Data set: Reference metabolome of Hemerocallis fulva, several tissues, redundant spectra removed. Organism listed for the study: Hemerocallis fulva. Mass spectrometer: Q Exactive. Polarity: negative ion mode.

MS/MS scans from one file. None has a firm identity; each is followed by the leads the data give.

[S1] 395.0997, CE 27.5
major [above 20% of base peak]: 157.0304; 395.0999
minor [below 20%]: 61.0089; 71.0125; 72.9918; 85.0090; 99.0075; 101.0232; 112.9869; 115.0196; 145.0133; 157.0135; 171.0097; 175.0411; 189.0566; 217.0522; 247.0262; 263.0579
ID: Neutral losses: C5H8O4 to 263.0579. No formula scored well. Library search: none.

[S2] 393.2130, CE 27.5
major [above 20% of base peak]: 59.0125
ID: Likely formula C18H34O9 ([M-H]-, ion C18H33O9-).

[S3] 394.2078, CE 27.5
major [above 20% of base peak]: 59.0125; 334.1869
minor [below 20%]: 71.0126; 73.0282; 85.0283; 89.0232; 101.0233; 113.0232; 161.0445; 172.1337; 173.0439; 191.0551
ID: Tentative composition C17H32NO9-.
